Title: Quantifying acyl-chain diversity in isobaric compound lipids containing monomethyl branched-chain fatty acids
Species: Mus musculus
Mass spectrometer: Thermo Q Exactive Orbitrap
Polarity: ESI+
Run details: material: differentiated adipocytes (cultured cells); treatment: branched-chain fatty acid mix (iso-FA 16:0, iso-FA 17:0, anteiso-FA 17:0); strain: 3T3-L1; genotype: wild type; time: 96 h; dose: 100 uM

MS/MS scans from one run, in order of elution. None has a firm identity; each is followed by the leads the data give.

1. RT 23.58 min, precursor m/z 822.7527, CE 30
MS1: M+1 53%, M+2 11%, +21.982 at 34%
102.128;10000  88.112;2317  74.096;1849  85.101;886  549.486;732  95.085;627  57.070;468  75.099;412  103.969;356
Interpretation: Tentative composition C51H100NO6+.
Peak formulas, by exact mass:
- 549.486 C35H65O4+
- 95.085 C7H11+
- 85.101 C6H13+
- 57.070 C4H9+

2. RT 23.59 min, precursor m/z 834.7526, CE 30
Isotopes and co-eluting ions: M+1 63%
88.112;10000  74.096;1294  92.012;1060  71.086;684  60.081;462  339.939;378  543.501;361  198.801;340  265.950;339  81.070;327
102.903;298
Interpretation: Tentative composition C52H100NO6+.
Peak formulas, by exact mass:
- 71.086 C5H11+

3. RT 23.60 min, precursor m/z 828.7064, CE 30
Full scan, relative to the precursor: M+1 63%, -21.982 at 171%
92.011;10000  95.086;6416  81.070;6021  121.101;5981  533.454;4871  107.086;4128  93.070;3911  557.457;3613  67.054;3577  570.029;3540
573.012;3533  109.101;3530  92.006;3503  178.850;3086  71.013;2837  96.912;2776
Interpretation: Tentative composition C52H94NO6+.
Peak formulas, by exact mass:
- 557.457 C36H61O4+
- 533.454 C34H61O4+
- 121.101 C9H13+
- 109.101 C8H13+
- 107.086 C8H11+
- 95.086 C7H11+
- 93.070 C7H9+
- 81.070 C6H9+
- 71.013 C3H3O2+
- 67.054 C5H7+

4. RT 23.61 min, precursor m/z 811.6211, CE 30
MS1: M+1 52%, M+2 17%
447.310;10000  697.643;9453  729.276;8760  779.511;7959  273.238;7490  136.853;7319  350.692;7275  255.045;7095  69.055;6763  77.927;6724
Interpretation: Composition C49H88KO6+; not identified further. Another ion of the same compound would help confirm this. Much of the strong signal is not assigned to this ion.

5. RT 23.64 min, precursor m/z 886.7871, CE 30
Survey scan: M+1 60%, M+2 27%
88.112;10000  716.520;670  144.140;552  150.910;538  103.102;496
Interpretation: Tentative composition C56H104NO6+. This scan alone may not settle the call.

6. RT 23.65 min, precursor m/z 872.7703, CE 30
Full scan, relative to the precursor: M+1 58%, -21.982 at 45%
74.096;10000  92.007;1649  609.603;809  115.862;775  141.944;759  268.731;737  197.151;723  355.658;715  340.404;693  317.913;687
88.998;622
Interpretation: Tentative composition C55H102NO6+.

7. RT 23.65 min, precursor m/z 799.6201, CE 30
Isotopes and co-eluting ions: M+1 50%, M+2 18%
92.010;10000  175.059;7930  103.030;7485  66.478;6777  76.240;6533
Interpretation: Tentative composition C48H88KO6+. Another ion of the same compound would help confirm this. Much of the strong signal is not assigned to this ion.

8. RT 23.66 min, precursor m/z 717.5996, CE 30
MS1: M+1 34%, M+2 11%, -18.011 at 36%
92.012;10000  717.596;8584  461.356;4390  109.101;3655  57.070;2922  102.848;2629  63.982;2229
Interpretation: Tentative composition C43H82NaO6+. This scan alone may not settle the call.
